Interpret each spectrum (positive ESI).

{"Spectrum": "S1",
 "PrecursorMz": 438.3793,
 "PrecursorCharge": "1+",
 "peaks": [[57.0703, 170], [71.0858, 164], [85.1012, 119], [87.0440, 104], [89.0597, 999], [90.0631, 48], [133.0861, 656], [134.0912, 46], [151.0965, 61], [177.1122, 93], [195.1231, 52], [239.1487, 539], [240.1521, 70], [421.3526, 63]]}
C23H52NO6+; most likely C23H48O6 as [M+NH4]+. No structure assigned. It comes off at 337 s.
Candidates for C23H48O6 [M+NH4]+, with the chance of each: 2-[2-[2-[2-(2-tridecoxyethoxy)ethoxy]ethoxy]ethoxy]ethanol, CCCCCCCCCCCCCOCCOCCOCCOCCOCCO, p=13%; CCCCCCCCCCCC(C)OCCOCCOCCOCCOCCO (in silico), p=8%; CCCCCCCC(CCCCC)OCCOCCOCCOCCOCCO, p=3%; something else, p=76%
Assigned peaks: 57.0703 C4H9+; 71.0858 C5H11+; 85.1012 C6H13+; 87.0440 C4H7O2+; 151.0965 C6H15O4+; 195.1231 C8H19O5+; 239.1487 C10H23O6+; 421.3526 C23H49O6+

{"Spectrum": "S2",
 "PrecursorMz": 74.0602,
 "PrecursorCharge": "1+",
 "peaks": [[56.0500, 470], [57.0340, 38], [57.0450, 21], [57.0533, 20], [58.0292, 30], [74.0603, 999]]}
C3H8NO+; most likely C3H7NO as [M+H]+. No structure assigned. It comes off at 338 s.
Candidates for C3H7NO [M+H]+, with the chance of each: Aminoacetone, CC(=O)CN, p=42%; Acetone oxime, CC(C)=NO, p=6%; N-Methylacetamide, CNC(C)=O, p=3%; 3-Aminopropanal, NCCC=O, p=3%; something else, p=46%
Assigned peaks: 56.0500 C3H6N+; 57.0340 C3H5O+; 58.0292 C2H4NO+; 74.0603 C3H8NO+ (precursor)

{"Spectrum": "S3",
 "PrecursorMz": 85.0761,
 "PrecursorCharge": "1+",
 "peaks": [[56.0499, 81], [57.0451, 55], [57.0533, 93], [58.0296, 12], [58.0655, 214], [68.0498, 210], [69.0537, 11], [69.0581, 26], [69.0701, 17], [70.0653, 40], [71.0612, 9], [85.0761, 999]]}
C4H9N2+; most likely C4H8N2 as [M+H]+. No structure assigned. It comes off at 338 s.
Assigned peaks: 56.0499 C3H6N+; 57.0451 C2H5N2+; 58.0655 C3H8N+; 68.0498 C4H6N+; 71.0612 C3H7N2+; 85.0761 C4H9N2+ (precursor)

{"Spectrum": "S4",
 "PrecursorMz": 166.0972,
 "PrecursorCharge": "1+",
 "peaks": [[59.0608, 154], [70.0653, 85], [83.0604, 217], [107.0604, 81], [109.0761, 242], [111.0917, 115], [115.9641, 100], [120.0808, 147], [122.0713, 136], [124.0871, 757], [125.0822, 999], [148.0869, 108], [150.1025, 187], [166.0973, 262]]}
C8H12N3O+; most likely C8H11N3O as [M+H]+. No structure assigned. This scan alone may not settle the call. It comes off at 338 s.
Candidates for C8H11N3O [M+H]+, with the chance of each: N-(2,5-dimethylpyrimidin-4-yl)acetamide, CC(=O)Nc1nc(C)ncc1C (in silico), p=8%; CC(=O)Nc1cnc(C)nc1C (in silico), p=4%; CC(=O)Nc1nc(C)cnc1C (in silico), p=3%; something else, p=85%
Assigned peaks: 59.0608 C2H7N2+; 70.0653 C4H8N+; 83.0604 C4H7N2+; 107.0604 C6H7N2+; 109.0761 C6H9N2+; 111.0917 C6H11N2+; 122.0713 C6H8N3+; 124.0871 C6H10N3+; 148.0869 C8H10N3+; 166.0973 C8H12N3O+ (precursor)

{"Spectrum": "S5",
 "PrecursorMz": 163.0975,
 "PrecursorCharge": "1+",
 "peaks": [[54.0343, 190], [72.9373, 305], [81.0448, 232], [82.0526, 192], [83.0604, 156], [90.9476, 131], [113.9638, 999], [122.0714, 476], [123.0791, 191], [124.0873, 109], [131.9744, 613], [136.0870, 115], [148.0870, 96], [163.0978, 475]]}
Ion formula C8H11N4+; adduct and structure open. It comes off at 339 s.

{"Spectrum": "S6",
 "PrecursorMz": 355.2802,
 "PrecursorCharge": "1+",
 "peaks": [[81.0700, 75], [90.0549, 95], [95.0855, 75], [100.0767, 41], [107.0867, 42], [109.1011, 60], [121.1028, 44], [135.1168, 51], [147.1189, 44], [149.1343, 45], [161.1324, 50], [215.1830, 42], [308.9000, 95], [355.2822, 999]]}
Tentative composition C19H40NaO4+. This scan alone may not settle the call. It comes off at 339 s.

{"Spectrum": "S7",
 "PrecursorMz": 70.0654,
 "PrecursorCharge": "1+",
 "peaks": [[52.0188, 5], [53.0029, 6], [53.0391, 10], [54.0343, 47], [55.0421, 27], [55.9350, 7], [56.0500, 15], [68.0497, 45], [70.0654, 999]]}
C4H8N+; most likely C4H7N as [M+H]+. No structure assigned. It comes off at 339 s.
Candidates for C4H7N [M+H]+, with the chance of each: 1-Pyrroline, C1=NCCC1, p=15%; 2-methylcyclopropan-1-imine, CC1CC1=N, p=4%; something else, p=81%
Assigned peaks: 53.0391 C4H5+; 54.0343 C3H4N+; 56.0500 C3H6N+; 70.0654 C4H8N+ (precursor)

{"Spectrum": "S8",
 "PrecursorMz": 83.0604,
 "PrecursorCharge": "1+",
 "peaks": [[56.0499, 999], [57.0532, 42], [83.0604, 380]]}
C4H7N2+; most likely C4H6N2 as [M+H]+. No structure assigned. It comes off at 340 s.
Candidates for C4H6N2 [M+H]+, with the chance of each: Fomepizole, Cc1cn[nH]c1, p=39%; 4-methylimidazole, Cc1cnc[nH]1, p=9%; something else, p=52%
Assigned peaks: 56.0499 C3H6N+; 83.0604 C4H7N2+ (precursor)

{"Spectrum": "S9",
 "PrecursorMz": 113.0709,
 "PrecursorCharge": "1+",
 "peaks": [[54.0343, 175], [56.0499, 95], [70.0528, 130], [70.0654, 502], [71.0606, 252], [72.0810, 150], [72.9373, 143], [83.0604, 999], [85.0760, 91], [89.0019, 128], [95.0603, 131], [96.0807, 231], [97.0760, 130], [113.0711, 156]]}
C5H9N2O+; most likely C5H8N2O as [M+H]+. No structure assigned. It comes off at 342 s.
Assigned peaks: 54.0343 C3H4N+; 56.0499 C3H6N+; 70.0654 C4H8N+; 71.0606 C3H7N2+; 83.0604 C4H7N2+; 85.0760 C4H9N2+; 95.0603 C5H7N2+; 113.0711 C5H9N2O+ (precursor)

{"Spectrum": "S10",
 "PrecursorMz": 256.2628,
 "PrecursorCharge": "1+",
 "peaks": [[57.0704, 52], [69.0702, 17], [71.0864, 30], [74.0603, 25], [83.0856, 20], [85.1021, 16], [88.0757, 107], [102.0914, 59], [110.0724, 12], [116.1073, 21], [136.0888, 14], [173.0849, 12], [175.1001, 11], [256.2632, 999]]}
[M+H]+ of C16H33NO; probably Palmitamide, CCCCCCCCCCCCCCCC(N)=O or a near isomer. Class: Fatty Acyls. It comes off at 342 s.
Candidates for C16H33NO [M+H]+, with the chance of each: Palmitamide, CCCCCCCCCCCCCCCC(N)=O, p=85%; something else, p=15%
Assigned peaks: 57.0704 C4H9+; 69.0702 C5H9+; 71.0864 C5H11+; 74.0603 C3H8NO+; 83.0856 C6H11+; 85.1021 C6H13+; 88.0757 C4H10NO+; 102.0914 C5H12NO+; 116.1073 C6H14NO+; 256.2632 C16H34NO+ (precursor)

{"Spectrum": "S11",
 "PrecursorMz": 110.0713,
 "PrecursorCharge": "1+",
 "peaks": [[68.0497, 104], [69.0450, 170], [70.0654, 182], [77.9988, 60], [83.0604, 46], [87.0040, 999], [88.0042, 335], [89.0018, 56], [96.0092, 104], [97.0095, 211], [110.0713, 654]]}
Ion formula C5H8N3+; adduct and structure open. This scan alone may not settle the call. Much of the strong signal is not assigned to this ion. It comes off at 343 s.

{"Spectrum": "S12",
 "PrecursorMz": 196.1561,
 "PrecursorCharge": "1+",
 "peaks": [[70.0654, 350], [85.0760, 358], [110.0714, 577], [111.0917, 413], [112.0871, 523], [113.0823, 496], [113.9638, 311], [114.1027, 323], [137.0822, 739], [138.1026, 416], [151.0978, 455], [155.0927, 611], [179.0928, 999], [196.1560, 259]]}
Tentative composition C9H18N5+. It comes off at 343 s.
Assigned peaks: 70.0654 C4H8N+; 85.0760 C4H9N2+; 110.0714 C5H8N3+; 111.0917 C6H11N2+; 112.0871 C5H10N3+; 113.0823 C4H9N4+; 114.1027 C5H12N3+; 137.0822 C6H9N4+; 138.1026 C7H12N3+; 151.0978 C7H11N4+; 196.1560 C9H18N5+ (precursor)

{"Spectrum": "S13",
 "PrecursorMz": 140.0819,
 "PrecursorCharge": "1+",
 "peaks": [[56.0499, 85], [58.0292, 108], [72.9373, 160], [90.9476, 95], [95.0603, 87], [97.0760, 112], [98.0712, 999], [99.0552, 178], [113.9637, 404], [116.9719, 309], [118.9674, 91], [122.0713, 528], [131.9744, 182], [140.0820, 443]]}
C6H10N3O+; most likely C6H9N3O as [M+H]+. No structure assigned. It comes off at 343 s.
Assigned peaks: 56.0499 C3H6N+; 58.0292 C2H4NO+; 95.0603 C5H7N2+; 97.0760 C5H9N2+; 98.0712 C4H8N3+; 99.0552 C4H7N2O+; 122.0713 C6H8N3+; 140.0820 C6H10N3O+ (precursor)

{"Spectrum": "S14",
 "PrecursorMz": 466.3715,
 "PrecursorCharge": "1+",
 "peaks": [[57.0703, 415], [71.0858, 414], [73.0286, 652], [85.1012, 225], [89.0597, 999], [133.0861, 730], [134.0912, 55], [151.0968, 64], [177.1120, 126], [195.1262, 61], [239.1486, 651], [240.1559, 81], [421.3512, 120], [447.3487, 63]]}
C24H52NO7+; most likely C24H48O7 as [M+NH4]+. No structure assigned. This scan alone may not settle the call. It comes off at 343 s.
Candidates for C24H48O7 [M+NH4]+, with the chance of each: CCCCCCCCCCCCCC(=O)OCCOCCOCCOCCOCCO, p=6%; CCCCCCCCCCCCCOCCOCCOCCOCCOCCOC=O (in silico), p=5%; CCCCCCCCCCCCOCCOCCOCCOCCOCCOC(C)=O, p=3%; something else, p=86%
Assigned peaks: 57.0703 C4H9+; 71.0858 C5H11+; 73.0286 C3H5O2+; 85.1012 C6H13+; 151.0968 C6H15O4+; 239.1486 C10H23O6+; 421.3512 C23H49O6+

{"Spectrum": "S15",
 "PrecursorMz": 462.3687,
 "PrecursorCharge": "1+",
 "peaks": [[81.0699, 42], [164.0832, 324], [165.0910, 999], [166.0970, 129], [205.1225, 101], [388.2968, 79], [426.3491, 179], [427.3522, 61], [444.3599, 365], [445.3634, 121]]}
Tentative composition C29H49O4+. What was isolated is the M+1 isotope of that ion. It comes off at 344 s.

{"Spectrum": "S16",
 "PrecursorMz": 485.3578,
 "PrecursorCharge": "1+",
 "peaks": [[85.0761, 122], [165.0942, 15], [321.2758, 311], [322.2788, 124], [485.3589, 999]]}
Tentative composition C29H50NaO4+. This ion alone may not settle the call. It comes off at 344 s.
Assigned peaks: 321.2758 C19H38NaO2+; 485.3589 C29H50NaO4+ (precursor)

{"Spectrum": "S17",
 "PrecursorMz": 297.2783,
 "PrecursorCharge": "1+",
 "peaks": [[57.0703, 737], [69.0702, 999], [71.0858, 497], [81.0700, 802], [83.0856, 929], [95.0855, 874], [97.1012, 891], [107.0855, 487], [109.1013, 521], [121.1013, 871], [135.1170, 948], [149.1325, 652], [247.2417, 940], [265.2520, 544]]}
A weak lead: FA 18:1 methyl ester, C19H36O2, [M+H]+. It comes off at 344 s.
Assigned peaks: 57.0703 C4H9+; 69.0702 C5H9+; 71.0858 C5H11+; 81.0700 C6H9+; 83.0856 C6H11+; 95.0855 C7H11+; 97.1012 C7H13+; 107.0855 C8H11+; 109.1013 C8H13+; 121.1013 C9H13+; 135.1170 C10H15+; 149.1325 C11H17+; 247.2417 C18H31+; 265.2520 C18H33O+

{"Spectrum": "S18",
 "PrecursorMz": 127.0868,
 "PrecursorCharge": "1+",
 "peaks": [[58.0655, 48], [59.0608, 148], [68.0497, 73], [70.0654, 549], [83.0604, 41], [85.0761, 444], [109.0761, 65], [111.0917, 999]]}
C6H11N2O+; most likely C6H10N2O as [M+H]+. No structure assigned. It comes off at 344 s.
Assigned peaks: 58.0655 C3H8N+; 59.0608 C2H7N2+; 68.0497 C4H6N+; 70.0654 C4H8N+; 83.0604 C4H7N2+; 85.0761 C4H9N2+; 109.0761 C6H9N2+

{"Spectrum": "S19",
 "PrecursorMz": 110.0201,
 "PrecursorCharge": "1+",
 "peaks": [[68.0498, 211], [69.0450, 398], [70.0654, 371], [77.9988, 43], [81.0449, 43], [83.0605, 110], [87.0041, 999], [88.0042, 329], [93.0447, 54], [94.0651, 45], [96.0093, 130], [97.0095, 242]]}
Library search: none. No formula scored well. It comes off at 345 s.

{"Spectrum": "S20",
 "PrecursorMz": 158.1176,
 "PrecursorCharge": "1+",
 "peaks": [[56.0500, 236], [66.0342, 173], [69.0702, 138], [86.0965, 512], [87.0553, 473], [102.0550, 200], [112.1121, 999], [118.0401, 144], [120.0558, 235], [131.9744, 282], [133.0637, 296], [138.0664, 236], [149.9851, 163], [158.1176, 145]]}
C8H16NO2+; most likely C8H15NO2 as [M+H]+. No structure assigned. It comes off at 345 s.
Candidates for C8H15NO2 [M+H]+, with the chance of each: 2-methyl-4-(2-methylpropyl)-1,3-oxazolidin-5-one, CC(C)CC1NC(C)OC1=O, p=19%; something else, p=81%
Assigned peaks: 56.0500 C3H6N+; 66.0342 C4H4N+; 69.0702 C5H9+; 86.0965 C5H12N+; 102.0550 C4H8NO2+; 112.1121 C7H14N+; 158.1176 C8H16NO2+ (precursor)

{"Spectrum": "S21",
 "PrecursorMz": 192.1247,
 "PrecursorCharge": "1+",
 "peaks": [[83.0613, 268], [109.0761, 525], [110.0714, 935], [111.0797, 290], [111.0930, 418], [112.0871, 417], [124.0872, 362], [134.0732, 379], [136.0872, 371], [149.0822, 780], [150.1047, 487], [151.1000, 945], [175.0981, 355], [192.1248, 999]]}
Tentative composition C9H14N5+. It comes off at 346 s.
Assigned peaks: 83.0613 C4H7N2+; 109.0761 C6H9N2+; 110.0714 C5H8N3+; 112.0871 C5H10N3+; 124.0872 C6H10N3+; 136.0872 C7H10N3+; 149.0822 C7H9N4+; 175.0981 C9H11N4+; 192.1248 C9H14N5+ (precursor)

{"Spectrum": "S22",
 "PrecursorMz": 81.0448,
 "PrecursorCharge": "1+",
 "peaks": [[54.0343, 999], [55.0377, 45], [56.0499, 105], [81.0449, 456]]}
C4H5N2+; most likely C4H4N2 as [M+H]+. No structure assigned. It comes off at 347 s.
Candidates, with the chance of each: Pyrimidine, c1cncnc1 as [M+H]+, p=16%; 1H-imidazol-5-ylmethanol, OCc1cnc[nH]1 as [M+H-H2O]+, p=7%; Pyrazine, c1cnccn1 as [M+H]+, p=3%; something else, p=74%
Assigned peaks: 54.0343 C3H4N+; 81.0449 C4H5N2+ (precursor)

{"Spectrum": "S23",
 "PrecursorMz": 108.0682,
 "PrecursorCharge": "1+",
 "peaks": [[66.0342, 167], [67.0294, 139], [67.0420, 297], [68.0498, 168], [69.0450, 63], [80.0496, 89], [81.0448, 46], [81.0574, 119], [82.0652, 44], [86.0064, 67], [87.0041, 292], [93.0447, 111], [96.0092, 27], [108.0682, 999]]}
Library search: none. No formula scored well. Neutral losses: HCN to 81.0574. Small ions: 93.0447 C5H5N2+, 81.0448 C4H5N2+, 80.0496 C5H6N+, 69.0450 C3H5N2+, 68.0498 C4H6N+, 67.0294 C3H3N2+, 66.0342 C4H4N+. It comes off at 347 s.

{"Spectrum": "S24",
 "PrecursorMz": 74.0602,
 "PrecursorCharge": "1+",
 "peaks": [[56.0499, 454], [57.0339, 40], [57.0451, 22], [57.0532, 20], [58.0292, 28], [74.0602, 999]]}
C3H8NO+; most likely C3H7NO as [M+H]+. No structure assigned. It comes off at 349 s.
Candidates for C3H7NO [M+H]+, with the chance of each: Aminoacetone, CC(=O)CN, p=42%; Acetone oxime, CC(C)=NO, p=6%; N-Methylacetamide, CNC(C)=O, p=3%; 3-Aminopropanal, NCCC=O, p=3%; something else, p=46%
Assigned peaks: 56.0499 C3H6N+; 57.0339 C3H5O+; 58.0292 C2H4NO+; 74.0602 C3H8NO+ (precursor)

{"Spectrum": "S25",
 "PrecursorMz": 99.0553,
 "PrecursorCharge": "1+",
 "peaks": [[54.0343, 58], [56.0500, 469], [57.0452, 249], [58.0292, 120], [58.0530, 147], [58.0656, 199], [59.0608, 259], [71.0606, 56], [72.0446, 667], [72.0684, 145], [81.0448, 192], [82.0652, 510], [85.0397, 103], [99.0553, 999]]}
C4H7N2O+; most likely C4H6N2O as [M+H]+. No structure assigned. It comes off at 351 s.
Assigned peaks: 54.0343 C3H4N+; 56.0500 C3H6N+; 57.0452 C2H5N2+; 58.0292 C2H4NO+; 71.0606 C3H7N2+; 72.0446 C3H6NO+; 81.0448 C4H5N2+; 85.0397 C3H5N2O+; 99.0553 C4H7N2O+ (precursor)

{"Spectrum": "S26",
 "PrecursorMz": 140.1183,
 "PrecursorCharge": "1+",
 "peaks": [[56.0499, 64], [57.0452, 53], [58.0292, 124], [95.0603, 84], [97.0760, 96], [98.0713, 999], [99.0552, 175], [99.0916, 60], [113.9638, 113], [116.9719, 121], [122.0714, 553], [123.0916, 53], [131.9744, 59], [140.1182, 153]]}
Ion formula C7H14N3+; adduct and structure open. It comes off at 351 s.

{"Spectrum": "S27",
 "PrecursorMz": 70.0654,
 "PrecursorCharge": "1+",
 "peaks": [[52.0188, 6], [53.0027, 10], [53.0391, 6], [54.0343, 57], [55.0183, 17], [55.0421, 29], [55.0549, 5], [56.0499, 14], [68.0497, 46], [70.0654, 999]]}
C4H8N+; most likely C4H7N as [M+H]+. No structure assigned. It comes off at 351 s.
Candidates for C4H7N [M+H]+, with the chance of each: 1-Pyrroline, C1=NCCC1, p=15%; 2-methylcyclopropan-1-imine, CC1CC1=N, p=4%; something else, p=81%
Assigned peaks: 53.0391 C4H5+; 54.0343 C3H4N+; 56.0499 C3H6N+; 70.0654 C4H8N+ (precursor)

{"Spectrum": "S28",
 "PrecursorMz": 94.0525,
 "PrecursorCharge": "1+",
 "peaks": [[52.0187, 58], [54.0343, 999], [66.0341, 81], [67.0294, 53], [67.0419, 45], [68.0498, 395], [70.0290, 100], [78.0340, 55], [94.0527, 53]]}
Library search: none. No formula scored well. Small ions: 78.0340 C5H4N+, 67.0294 C3H3N2+, 66.0341 C4H4N+, 54.0343 C3H4N+, 52.0187 C3H2N+. It comes off at 352 s.

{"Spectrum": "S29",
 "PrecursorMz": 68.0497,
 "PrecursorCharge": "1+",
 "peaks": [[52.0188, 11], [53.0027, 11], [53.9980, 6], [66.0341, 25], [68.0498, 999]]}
C4H6N+; most likely C4H5N as [M+H]+. No structure assigned. It comes off at 352 s.

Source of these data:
Source: Mus musculus
MS platform: Q-Exactive
Preparation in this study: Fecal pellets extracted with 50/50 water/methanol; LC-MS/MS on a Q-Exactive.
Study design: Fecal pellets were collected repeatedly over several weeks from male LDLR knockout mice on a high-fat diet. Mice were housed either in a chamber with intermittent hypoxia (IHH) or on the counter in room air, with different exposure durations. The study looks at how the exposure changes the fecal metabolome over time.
Cage: 1
Extract: 50/50 water/methanol
Latitude and longitude as deposited: 32.84 N, 117.26 W
Time: collection 16
Material: feces
Genotype: LDLR knockout
Setting: In chamber
Dose: 8 weeks
Treatment: intermittent hypoxia (IHH)
Medium: high-fat diet
Data set: Mouse Fecal Metabolites
